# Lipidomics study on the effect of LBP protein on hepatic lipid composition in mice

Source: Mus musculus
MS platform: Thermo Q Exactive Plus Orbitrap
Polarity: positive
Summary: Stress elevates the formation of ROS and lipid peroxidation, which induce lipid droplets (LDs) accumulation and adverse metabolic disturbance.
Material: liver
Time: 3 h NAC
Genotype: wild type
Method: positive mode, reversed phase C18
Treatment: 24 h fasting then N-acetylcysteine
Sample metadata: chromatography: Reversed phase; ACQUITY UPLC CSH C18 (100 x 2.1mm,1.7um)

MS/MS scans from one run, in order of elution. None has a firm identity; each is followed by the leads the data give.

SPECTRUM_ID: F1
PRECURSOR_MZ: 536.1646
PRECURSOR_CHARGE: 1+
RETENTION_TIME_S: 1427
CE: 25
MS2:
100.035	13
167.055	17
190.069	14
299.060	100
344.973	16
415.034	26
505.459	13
Reads as siloxane background ion.

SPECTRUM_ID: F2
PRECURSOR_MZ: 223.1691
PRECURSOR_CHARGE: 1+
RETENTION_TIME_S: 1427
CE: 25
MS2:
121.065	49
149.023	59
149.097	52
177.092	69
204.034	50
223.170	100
Ion formula probably C14H23O2+. This scan alone may not settle the call. The spectrum may be mixed.

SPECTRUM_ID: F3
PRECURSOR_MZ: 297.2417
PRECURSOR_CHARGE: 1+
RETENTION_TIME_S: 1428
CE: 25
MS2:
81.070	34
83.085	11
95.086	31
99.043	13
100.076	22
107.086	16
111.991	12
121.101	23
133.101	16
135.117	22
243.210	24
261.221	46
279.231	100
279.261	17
Composition C18H33O3+; not identified further.
Annotated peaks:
- 81.070 C6H9+
- 83.085 C6H11+
- 95.086 C7H11+
- 107.086 C8H11+
- 121.101 C9H13+
- 133.101 C10H13+
- 135.117 C10H15+
- 243.210 C18H27+
- 261.221 C18H29O+

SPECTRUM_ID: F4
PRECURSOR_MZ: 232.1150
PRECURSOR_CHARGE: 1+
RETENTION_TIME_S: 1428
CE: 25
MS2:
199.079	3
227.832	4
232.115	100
Ion formula probably C8H19NNaO5+. Another ion of the same compound would help confirm this.

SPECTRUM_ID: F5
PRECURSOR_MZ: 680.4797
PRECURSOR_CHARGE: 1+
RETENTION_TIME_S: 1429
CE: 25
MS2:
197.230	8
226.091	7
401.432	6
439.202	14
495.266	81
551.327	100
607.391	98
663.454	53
Likely Tris(2,4-di-tert-butylphenyl)phosphate, CC(C)(C)c1ccc(OP(=O)(Oc2ccc(C(C)(C)C)cc2C(C)(C)C)Oc2ccc(C(C)(C)C)cc2C(C)(C)C)c(C(C)(C)C)c1 or a close isomer (C42H63O4P, [M+NH4]+). Likely class: Organic phosphoric acids and derivatives.
Annotated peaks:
- 495.266 C30H40O4P+
- 551.327 C34H48O4P+
- 607.391 C38H56O4P+
- 663.454 C42H64O4P+
Possible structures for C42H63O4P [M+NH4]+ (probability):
- Tris(2,4-di-tert-butylphenyl)phosphate, CC(C)(C)c1ccc(OP(=O)(Oc2ccc(C(C)(C)C)cc2C(C)(C)C)Oc2ccc(C(C)(C)C)cc2C(C)(C)C)c(C(C)(C)C)c1 36%
- tris(3,5-ditert-butylphenyl) phosphate, CC(C)(C)c1cc(OP(=O)(Oc2cc(C(C)(C)C)cc(C(C)(C)C)c2)Oc2cc(C(C)(C)C)cc(C(C)(C)C)c2)cc(C(C)(C)C)c1 4%
- something else 60%

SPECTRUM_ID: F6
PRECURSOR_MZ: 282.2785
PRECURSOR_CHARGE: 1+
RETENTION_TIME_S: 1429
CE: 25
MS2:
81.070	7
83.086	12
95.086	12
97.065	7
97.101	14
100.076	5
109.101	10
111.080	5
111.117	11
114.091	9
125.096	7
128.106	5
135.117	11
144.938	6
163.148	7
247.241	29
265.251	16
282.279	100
C18H36NO+; most likely C18H35NO as [M+H]+. No structure assigned. Likely class: Fatty Acyls.
Annotated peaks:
- 81.070 C6H9+
- 83.086 C6H11+
- 95.086 C7H11+
- 97.065 C6H9O+
- 97.101 C7H13+
- 100.076 C5H10NO+
- 109.101 C8H13+
- 111.080 C7H11O+
- 111.117 C8H15+
- 114.091 C6H12NO+
- 125.096 C8H13O+
- 128.106 C7H14NO+
- 135.117 C10H15+
- 247.241 C18H31+
- 282.279 C18H36NO+ precursor

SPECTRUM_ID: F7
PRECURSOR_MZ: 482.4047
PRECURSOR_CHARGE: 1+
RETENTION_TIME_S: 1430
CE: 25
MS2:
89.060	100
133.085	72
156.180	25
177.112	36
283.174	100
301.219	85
Composition C25H56NO7+; not identified further. This scan alone may not settle the call.

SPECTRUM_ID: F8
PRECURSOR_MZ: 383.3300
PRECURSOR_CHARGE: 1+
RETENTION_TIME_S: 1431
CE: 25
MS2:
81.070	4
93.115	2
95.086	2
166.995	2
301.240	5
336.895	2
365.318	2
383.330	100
Ion formula probably C27H43O+.

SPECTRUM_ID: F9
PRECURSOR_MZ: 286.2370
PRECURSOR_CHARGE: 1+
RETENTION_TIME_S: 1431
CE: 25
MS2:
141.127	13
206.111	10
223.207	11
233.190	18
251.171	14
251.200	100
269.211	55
C16H32NO3+; most likely C16H28O3 as [M+NH4]+. No structure assigned.

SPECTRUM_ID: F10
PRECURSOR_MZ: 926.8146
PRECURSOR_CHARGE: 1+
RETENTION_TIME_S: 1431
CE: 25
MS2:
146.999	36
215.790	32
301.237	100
Ion formula probably C59H108NO6+.
Annotated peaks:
- 301.237 C17H33O4+

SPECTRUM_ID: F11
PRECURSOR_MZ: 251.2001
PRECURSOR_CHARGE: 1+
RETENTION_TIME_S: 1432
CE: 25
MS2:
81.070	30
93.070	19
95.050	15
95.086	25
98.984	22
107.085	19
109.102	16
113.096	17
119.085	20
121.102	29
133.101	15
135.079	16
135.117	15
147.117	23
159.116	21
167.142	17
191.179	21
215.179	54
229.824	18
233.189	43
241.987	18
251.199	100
Neutral losses: H2O to 233.189, C2H4O2 to 191.179. Low-mass fragments fit 147.117 C11H15+, 135.117 C10H15+, 133.101 C10H13+, 121.102 C9H13+, 119.085 C9H11+, 113.096 C7H13O+, 109.102 C8H13+, 107.085 C8H11+, 95.086 C7H11+, 95.050 C6H7O+, 93.070 C7H9+, 81.070 C6H9+. Formula: undetermined. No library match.

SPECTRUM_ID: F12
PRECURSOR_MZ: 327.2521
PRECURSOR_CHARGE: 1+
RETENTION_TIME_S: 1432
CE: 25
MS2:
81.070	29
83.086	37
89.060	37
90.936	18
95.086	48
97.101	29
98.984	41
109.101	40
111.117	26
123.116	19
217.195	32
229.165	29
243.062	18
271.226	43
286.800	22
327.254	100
Ion formula probably C19H35O4+.
Annotated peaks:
- 81.070 C6H9+
- 83.086 C6H11+
- 95.086 C7H11+
- 97.101 C7H13+
- 109.101 C8H13+
- 111.117 C8H15+
- 123.116 C9H15+
- 217.195 C16H25+
- 271.226 C16H31O3+
- 327.254 C19H35O4+ precursor

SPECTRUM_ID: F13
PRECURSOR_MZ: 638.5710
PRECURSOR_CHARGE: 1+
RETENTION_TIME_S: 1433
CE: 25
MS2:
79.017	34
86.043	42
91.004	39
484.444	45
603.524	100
Composition C39H76NO5+; not identified further. This scan alone may not settle the call.

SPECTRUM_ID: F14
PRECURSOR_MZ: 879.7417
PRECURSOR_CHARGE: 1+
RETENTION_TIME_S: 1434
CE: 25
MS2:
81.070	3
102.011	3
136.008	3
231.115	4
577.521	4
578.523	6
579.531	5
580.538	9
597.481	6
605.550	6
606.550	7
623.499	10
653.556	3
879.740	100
Composition C55H100NaO6+; not identified further. This scan alone may not settle the call.

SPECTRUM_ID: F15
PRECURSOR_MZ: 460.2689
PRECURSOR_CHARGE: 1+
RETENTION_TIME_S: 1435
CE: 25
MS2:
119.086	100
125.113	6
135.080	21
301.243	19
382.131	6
Ion formula probably C26H38NO6+. This scan alone may not settle the call.
Annotated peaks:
- 119.086 C9H11+
- 135.080 C9H11O+

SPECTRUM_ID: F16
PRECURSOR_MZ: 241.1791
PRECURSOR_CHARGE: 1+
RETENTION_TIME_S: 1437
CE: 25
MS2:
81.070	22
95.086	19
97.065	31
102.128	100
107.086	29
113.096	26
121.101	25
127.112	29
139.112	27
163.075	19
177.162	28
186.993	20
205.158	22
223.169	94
Composition C14H25O3+; not identified further. The spectrum may be mixed.
Annotated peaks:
- 81.070 C6H9+
- 95.086 C7H11+
- 97.065 C6H9O+
- 107.086 C8H11+
- 113.096 C7H13O+
- 121.101 C9H13+
- 127.112 C8H15O+
- 139.112 C9H15O+
- 223.169 C14H23O2+

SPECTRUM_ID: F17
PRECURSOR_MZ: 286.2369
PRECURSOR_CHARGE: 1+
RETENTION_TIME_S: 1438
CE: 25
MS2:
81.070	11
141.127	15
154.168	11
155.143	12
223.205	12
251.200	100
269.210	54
C16H32NO3+; most likely C16H28O3 as [M+NH4]+. No structure assigned.
Annotated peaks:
- 81.070 C6H9+
- 141.127 C9H17O+
- 155.143 C10H19O+
- 251.200 C16H27O2+

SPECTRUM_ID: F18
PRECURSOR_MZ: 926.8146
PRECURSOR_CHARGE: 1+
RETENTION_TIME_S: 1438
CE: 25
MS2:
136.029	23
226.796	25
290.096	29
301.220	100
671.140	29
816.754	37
Ion formula probably C59H108NO6+.

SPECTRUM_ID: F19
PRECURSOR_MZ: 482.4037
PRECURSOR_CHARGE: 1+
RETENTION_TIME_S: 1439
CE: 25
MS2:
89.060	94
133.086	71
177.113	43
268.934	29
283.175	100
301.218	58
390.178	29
[M+NH4]+ of C25H52O7; a weak lead is CCCCCCCCCCCCCOCCOCCOCCOCCOCCOCCO or something close to it. Likely class: Organooxygen compounds.
Annotated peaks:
- 283.175 C12H27O7+
Possible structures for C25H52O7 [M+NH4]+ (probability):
- CCCCCCCCCCCCCOCCOCCOCCOCCOCCOCCO 31%
- something else 69%

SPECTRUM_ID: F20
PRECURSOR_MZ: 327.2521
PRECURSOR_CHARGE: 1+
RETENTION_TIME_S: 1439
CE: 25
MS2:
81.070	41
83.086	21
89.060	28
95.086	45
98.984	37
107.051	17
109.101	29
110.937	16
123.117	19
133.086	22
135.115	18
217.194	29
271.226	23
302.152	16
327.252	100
Ion formula probably C19H35O4+.
Annotated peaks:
- 81.070 C6H9+
- 83.086 C6H11+
- 95.086 C7H11+
- 109.101 C8H13+
- 123.117 C9H15+
- 327.252 C19H35O4+ precursor

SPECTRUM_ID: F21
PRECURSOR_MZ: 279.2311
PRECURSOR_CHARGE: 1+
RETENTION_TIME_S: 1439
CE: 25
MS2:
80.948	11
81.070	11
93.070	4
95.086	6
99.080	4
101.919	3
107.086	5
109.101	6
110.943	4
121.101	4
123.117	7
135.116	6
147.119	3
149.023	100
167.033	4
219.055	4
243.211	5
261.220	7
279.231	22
Composition C18H31O2+; not identified further. The spectrum may be mixed.

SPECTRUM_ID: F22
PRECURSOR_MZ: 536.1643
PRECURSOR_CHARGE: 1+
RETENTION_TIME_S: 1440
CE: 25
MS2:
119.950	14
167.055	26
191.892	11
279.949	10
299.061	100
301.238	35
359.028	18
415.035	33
Reads as siloxane background ion.
